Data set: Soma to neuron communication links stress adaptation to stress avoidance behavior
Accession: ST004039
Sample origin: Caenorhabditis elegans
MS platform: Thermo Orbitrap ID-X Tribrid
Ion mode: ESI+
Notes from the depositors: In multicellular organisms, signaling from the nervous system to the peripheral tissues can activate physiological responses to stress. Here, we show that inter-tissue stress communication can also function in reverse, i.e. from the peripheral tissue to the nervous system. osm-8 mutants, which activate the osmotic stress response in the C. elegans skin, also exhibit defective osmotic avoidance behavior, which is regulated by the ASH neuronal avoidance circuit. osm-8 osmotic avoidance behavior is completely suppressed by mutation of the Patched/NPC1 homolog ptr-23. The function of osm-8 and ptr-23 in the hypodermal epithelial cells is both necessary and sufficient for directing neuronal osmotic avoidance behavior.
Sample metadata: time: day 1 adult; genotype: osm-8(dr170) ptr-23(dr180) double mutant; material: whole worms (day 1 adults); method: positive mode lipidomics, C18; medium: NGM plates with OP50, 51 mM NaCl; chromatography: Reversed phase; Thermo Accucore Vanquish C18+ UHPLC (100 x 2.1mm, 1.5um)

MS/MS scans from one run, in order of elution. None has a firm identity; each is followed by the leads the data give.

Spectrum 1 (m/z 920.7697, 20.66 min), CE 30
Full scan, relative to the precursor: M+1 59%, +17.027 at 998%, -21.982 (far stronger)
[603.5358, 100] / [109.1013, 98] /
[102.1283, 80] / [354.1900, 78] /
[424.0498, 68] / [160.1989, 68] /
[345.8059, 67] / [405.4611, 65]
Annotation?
Best ion formula, uncertain: C59H102NO6+.
Assigned peaks: 603.5358 C42H69NO+• | 354.1900 C18H28NO6+ | 109.1013 C8H13+ | 102.1283 C6H16N+

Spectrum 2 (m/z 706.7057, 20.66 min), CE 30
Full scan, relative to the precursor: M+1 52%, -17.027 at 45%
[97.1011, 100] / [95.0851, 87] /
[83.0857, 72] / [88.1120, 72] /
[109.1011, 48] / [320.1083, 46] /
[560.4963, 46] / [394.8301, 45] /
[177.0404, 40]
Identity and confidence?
The ion is C46H92NO3+. A better scan would help confirm this.
Assigned peaks: 109.1011 C8H13+ | 97.1011 C7H13+ | 95.0851 C7H11+ | 83.0857 C6H11+

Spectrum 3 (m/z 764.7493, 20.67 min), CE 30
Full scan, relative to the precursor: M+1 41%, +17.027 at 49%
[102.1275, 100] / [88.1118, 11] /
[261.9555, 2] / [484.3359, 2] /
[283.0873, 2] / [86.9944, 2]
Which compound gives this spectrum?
Best ion formula, uncertain: C49H98NO4+. A better scan would help confirm this.

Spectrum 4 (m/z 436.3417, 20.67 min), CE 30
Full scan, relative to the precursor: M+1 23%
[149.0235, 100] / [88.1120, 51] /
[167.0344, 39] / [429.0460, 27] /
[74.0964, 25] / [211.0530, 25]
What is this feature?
The ion is C26H46NO4+. Class: Benzene and substituted derivatives. A better scan would help confirm this.
Assigned peaks: 167.0344 C8H7O4+ | 149.0235 C8H5O3+

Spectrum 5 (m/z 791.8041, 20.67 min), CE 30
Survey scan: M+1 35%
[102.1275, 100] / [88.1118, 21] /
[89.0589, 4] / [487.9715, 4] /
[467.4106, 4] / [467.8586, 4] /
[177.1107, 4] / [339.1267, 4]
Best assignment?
Fragments with one fitting formula: 102.1275 C6H16N+, 88.1118 C5H14N+.

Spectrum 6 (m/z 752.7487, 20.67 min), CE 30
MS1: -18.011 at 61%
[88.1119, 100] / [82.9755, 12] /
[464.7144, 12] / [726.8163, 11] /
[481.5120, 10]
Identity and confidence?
Best ion formula, uncertain: C48H98NO4+. A better scan would help confirm this.

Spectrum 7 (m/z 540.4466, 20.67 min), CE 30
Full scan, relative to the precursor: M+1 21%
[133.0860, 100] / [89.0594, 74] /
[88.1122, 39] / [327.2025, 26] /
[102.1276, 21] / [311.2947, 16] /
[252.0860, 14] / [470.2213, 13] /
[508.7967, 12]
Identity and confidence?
Best ion formula, uncertain: C28H62NO8+.

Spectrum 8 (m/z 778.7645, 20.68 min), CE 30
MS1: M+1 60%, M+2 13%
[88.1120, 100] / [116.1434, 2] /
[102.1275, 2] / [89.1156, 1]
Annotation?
Best ion formula, uncertain: C50H100NO4+. A better scan would help confirm this.

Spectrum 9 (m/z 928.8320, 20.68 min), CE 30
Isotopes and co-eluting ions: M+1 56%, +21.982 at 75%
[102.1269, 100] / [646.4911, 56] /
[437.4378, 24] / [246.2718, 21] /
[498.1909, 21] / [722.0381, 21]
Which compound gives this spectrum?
Best ion formula, uncertain: C59H110NO6+.

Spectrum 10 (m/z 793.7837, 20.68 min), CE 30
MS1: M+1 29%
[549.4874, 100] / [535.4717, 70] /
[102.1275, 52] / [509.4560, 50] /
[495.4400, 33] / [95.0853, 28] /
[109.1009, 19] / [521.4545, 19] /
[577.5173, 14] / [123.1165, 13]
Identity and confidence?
Best ion formula, uncertain: C51H102NO4+. The selected precursor is its M+1 isotope peak.

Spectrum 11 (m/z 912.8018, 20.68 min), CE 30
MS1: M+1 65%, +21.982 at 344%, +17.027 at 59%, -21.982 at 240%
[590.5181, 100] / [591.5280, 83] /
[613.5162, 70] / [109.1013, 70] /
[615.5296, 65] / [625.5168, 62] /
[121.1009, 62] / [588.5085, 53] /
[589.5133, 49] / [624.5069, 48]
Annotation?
The ion is C58H106NO6+.

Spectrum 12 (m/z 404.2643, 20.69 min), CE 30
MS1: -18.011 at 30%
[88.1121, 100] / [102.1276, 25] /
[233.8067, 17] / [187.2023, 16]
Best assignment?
Best ion formula, uncertain: C20H38NO7+. A better scan would help confirm this.
Assigned peaks: 102.1276 C6H16N+ | 88.1121 C5H14N+

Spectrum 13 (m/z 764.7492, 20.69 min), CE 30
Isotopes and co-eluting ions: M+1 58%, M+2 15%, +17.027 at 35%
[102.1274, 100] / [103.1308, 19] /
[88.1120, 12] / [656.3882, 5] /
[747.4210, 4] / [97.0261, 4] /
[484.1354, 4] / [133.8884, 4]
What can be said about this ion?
Best ion formula, uncertain: C49H98NO4+. A better scan would help confirm this.

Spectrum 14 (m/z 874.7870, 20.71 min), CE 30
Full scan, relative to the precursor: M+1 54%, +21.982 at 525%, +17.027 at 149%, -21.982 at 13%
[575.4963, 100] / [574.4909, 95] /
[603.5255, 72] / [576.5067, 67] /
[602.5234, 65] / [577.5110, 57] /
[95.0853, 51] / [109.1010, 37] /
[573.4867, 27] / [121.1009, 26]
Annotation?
The ion is C55H104NO6+.

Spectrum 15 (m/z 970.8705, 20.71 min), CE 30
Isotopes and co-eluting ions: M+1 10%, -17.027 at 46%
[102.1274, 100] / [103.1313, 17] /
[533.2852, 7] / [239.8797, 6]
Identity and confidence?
Best ion formula, uncertain: C62H114NO6+. The selected precursor is its M+2 isotope peak.

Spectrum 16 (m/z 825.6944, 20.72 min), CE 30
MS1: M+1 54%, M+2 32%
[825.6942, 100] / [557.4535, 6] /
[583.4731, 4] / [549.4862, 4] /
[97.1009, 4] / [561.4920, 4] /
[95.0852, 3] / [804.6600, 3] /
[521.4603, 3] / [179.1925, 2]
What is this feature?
Ion C51H94NaO6+, likely [M+Na]+ of C51H94O6; structure open.
Assigned peaks: 825.6942 precursor | 557.4535 C34H62NaO4+ | 549.4862 C35H65O4+ | 97.1009 C7H13+ | 95.0852 C7H11+

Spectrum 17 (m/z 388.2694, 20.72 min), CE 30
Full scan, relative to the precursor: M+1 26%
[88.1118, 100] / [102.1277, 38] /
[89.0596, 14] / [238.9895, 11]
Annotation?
Best ion formula, uncertain: C20H38NO6+. A better scan would help confirm this.
Assigned peaks: 102.1277 C6H16N+ | 89.0596 C4H9O2+ | 88.1118 C5H14N+

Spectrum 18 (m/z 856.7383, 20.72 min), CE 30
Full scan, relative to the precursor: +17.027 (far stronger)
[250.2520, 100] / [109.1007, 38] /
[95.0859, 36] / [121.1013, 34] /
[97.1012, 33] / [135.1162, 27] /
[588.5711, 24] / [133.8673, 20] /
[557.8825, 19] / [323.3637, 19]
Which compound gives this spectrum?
Best ion formula, uncertain: C54H98NO6+.
Assigned peaks: 588.5711 C39H74NO2+ | 250.2520 C17H32N+ | 135.1162 C10H15+ | 121.1013 C9H13+ | 109.1007 C8H13+ | 97.1012 C7H13+ | 95.0859 C7H11+

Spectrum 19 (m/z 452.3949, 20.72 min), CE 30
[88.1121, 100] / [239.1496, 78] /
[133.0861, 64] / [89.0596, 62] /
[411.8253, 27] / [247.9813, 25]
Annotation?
Best ion formula, uncertain: C24H54NO6+.

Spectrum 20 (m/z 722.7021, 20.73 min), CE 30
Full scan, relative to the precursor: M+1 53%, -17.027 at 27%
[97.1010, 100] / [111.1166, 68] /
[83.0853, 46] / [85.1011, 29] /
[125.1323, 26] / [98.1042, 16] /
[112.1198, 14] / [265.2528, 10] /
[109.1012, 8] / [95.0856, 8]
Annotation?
Best ion formula, uncertain: C46H92NO4+.
Assigned peaks: 265.2528 C18H33O+ | 125.1323 C9H17+ | 111.1166 C8H15+ | 109.1012 C8H13+ | 97.1010 C7H13+ | 95.0856 C7H11+ | 85.1011 C6H13+ | 83.0853 C6H11+

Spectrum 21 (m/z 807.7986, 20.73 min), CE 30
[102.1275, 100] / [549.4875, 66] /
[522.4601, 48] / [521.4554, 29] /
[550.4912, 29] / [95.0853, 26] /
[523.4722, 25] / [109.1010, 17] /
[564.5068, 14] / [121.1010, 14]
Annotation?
Fragments with one fitting formula: 121.1010 C9H13+, 109.1010 C8H13+, 102.1275 C6H16N+, 95.0853 C7H11+. The spectrum may be mixed.

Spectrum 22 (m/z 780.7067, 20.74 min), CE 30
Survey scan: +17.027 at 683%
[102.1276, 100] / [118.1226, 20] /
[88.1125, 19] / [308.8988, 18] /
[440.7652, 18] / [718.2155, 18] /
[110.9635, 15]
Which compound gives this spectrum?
Best ion formula, uncertain: C48H94NO6+.

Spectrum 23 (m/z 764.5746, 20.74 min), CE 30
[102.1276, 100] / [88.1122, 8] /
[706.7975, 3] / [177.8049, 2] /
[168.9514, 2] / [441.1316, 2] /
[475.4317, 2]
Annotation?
Fragments with one fitting formula: 102.1276 C6H16N+, 88.1122 C5H14N+. The spectrum may be mixed.

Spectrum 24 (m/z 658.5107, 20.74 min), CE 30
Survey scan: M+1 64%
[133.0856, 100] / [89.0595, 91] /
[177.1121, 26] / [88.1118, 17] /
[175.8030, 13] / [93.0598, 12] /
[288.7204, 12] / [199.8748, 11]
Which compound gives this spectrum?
Best ion formula, uncertain: C33H72NO11+.
Chance of each structure for C33H68O11 [M+NH4]+: C13-Alcohol-10-ethoxylate, CCCCCCCCCCCCCOCCOCCOCCOCCOCCOCCOCCOCCOCCOCCO: 0.16 | other: 0.84
Assigned peaks: 177.1121 C8H17O4+ | 133.0856 C6H13O3+ | 89.0595 C4H9O2+

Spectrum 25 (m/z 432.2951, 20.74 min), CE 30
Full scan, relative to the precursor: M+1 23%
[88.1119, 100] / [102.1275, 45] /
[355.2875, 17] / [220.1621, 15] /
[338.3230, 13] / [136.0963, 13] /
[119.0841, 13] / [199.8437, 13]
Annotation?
Best ion formula, uncertain: C22H42NO7+.
Chance of each structure for C22H38O7 [M+NH4]+: Ascorbyl palmitate, CCCCCCCCCCCCCCCC(=O)OCC(O)C1OC(=O)C(O)=C1O: 0.30 | other: 0.70
Assigned peaks: 136.0963 C5H14NO3+ | 102.1275 C6H16N+ | 88.1119 C5H14N+

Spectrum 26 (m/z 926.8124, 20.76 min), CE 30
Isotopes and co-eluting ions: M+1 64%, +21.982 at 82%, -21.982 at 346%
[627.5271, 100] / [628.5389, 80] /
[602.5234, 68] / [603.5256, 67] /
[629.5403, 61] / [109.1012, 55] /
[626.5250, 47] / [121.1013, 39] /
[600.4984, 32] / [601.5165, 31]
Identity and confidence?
Fragments with one fitting formula: 121.1013 C9H13+, 109.1012 C8H13+.

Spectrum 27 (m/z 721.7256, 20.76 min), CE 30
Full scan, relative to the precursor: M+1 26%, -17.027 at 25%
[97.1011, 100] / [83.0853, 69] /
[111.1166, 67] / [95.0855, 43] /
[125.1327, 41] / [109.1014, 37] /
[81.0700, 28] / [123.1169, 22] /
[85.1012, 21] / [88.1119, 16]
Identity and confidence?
Ion C47H94NO3+, likely [M+NH4]+ of C47H90O3; structure open. The selected precursor is its M+1 isotope peak.

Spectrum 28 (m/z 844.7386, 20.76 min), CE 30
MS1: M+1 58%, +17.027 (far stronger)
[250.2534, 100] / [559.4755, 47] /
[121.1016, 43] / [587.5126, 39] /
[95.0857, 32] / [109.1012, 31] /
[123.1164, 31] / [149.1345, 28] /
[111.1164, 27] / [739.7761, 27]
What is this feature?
Best ion formula, uncertain: C53H98NO6+.
Assigned peaks: 250.2534 C17H32N+ | 123.1164 C9H15+ | 121.1016 C9H13+ | 111.1164 C8H15+ | 109.1012 C8H13+ | 95.0857 C7H11+

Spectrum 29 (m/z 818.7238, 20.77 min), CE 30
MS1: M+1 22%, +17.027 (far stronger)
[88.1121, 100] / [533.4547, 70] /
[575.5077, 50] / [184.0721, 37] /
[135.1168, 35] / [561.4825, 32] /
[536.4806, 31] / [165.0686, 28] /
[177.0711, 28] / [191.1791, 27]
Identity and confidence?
Fragments with one fitting formula: 135.1168 C10H15+, 88.1121 C5H14N+.

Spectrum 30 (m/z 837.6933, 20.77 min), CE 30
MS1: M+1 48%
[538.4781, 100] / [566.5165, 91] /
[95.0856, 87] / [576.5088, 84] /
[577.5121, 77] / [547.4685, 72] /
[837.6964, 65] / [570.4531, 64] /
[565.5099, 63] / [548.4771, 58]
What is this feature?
The ion is C52H94NaO6+. A better scan would help confirm this.

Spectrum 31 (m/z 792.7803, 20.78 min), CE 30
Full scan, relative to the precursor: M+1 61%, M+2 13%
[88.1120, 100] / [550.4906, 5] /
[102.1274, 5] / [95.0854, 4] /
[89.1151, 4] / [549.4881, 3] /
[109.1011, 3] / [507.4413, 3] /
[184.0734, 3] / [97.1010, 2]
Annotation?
Best ion formula, uncertain: C51H102NO4+. A better scan would help confirm this.
Assigned peaks: 95.0854 C7H11+

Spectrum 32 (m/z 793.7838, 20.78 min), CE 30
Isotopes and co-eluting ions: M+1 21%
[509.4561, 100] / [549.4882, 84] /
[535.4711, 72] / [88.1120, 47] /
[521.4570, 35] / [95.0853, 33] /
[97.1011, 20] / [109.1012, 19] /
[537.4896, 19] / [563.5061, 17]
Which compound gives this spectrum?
Best ion formula, uncertain: C51H102NO4+. The selected precursor is its M+1 isotope peak.

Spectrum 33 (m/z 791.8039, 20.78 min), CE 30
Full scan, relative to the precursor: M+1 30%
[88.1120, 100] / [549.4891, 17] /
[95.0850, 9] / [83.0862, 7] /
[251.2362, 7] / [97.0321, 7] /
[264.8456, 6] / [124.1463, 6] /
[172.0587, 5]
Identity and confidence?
Fragments with one fitting formula: 95.0850 C7H11+, 88.1120 C5H14N+.

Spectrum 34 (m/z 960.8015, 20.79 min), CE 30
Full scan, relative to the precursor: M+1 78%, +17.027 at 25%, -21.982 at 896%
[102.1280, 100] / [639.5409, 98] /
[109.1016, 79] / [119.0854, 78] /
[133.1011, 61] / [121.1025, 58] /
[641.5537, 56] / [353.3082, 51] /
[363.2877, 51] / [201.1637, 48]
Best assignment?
Best ion formula, uncertain: C62H106NO6+.
Assigned peaks: 641.5537 C45H71NO+• | 363.2877 C23H39O3+ | 201.1637 C15H21+ | 133.1011 C10H13+ | 119.0854 C9H11+ | 109.1016 C8H13+
